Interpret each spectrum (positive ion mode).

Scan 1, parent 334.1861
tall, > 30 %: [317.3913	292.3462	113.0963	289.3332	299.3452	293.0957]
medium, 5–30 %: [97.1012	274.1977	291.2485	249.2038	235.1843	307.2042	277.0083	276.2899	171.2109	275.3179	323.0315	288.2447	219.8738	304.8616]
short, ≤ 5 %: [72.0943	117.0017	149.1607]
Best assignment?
Low-mass fragments fit 97.1012 C7H13+. No formula scored well. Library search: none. It comes off at 2.1 min.

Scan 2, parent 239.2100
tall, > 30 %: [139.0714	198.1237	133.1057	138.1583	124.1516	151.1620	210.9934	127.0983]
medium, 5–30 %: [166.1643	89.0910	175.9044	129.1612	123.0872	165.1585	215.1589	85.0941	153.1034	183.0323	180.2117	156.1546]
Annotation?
Ion formula C14H27N2O+; adduct and structure open. A better scan would help confirm this. Some main peaks are unassigned, so the spectrum may be mixed. It comes off at 2.1 min.

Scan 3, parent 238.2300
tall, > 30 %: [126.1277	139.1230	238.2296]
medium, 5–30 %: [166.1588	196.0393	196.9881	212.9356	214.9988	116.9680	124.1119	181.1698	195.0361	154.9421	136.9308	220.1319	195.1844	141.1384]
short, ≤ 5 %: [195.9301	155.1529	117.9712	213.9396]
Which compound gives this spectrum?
No formula scored well. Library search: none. It comes off at 2.1 min.

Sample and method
Species: Homo sapiens
Acquired on: LTQ Orbitrap Velos
Preparation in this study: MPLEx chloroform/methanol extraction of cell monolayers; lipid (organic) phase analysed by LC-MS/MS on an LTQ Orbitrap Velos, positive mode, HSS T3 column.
Treatment: mock infection
Time: 12 h
Material: primary human airway epithelial cells
Method: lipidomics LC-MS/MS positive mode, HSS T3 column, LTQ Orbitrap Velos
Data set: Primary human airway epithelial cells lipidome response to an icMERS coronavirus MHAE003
